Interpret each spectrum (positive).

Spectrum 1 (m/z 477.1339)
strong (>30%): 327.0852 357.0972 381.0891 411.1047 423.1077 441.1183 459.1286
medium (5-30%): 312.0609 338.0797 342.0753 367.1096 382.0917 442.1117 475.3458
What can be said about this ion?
C23H25O11+; most likely C23H24O11 as [M+H]+. No structure assigned. Class: Flavonoids. A better scan would help confirm this. RT = 8.7 min.
Fragment ions: 327.0852 = C18H15O6+; 357.0972 = C19H17O7+; 411.1047 = C22H19O8+; 423.1077 = C23H19O8+; 441.1183 = C23H21O9+; 459.1286 = C23H23O10+

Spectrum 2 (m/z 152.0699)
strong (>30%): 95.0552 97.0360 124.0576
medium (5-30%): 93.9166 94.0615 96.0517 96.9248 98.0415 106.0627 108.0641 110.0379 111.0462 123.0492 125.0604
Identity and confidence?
Best ion formula, uncertain: C8H10NO2+. A better scan would help confirm this. Much of the strong signal is not assigned to this ion. RT = 8.7 min

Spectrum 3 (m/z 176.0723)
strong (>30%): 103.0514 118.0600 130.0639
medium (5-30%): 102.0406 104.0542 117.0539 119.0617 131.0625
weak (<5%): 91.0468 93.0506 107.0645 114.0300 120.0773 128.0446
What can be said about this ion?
Best ion formula, uncertain: C10H10NO2+. A better scan would help confirm this. Much of the strong signal is not assigned to this ion. RT = 8.7 min

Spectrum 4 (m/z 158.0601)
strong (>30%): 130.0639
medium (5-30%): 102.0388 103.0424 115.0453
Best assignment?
C10H8NO+; most likely C10H7NO as [M+H]+. No structure assigned. RT = 8.8 min.
Ranked candidates: Indole-3-acetic acid, O=C(O)Cc1c[nH]c2ccccc12 as [M+H-H2O]+: 0.16; cyclohepta[b]pyridin-9-one, O=c1ccccc2cccnc12 as [M+H]+: 0.06; something else: 0.78
Fragment ions: 130.0639 = C9H8N+

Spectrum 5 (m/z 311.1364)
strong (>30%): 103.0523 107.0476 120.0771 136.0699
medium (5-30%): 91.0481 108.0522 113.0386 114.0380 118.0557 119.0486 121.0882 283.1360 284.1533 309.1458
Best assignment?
Likely cyclo(L-Tyr-Phe), O=C1NC(Cc2ccc(O)cc2)C(=O)NC1Cc1ccccc1 or a close isomer (C18H18N2O3, [M+H]+). RT = 8.8 min.
Ranked candidates for C18H18N2O3 [M+H]+: cyclo(L-Tyr-Phe), O=C1NC(Cc2ccc(O)cc2)C(=O)NC1Cc1ccccc1: 0.72; something else: 0.28
Fragment ions: 91.0481 = C2H7N2O2+; 103.0523 = C8H7+; 107.0476 = C7H7O+; 113.0386 = C9H5+; 119.0486 = C8H7O+

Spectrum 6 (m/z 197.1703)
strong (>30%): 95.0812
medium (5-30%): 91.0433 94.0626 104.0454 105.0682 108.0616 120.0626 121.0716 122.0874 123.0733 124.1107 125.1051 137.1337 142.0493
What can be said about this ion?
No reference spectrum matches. Formula: undetermined. RT = 8.9 min

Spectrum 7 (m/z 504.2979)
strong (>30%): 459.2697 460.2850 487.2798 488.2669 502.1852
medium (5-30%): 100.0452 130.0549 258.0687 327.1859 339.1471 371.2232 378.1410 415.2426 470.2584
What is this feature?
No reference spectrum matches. Formula: undetermined. Losses from the precursor: CH3NO to 459.2697. RT = 8.9 min

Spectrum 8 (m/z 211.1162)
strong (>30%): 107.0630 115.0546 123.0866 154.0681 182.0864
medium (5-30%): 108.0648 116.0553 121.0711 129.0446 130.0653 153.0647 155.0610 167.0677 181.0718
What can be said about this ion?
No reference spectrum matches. Formula: undetermined. RT = 8.9 min

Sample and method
Source: Bacteria (unidentified marine isolate)
MS platform: micrOTOF-Q II
Material: bacterial culture extract
Insecticidal activity class: C
Extract: ethyl acetate
Medium: A1 liquid medium
Method: C18 reverse phase, ESI positive, micrOTOF-Q II
Dataset: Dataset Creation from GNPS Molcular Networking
Keywords: Marine, Bacteria
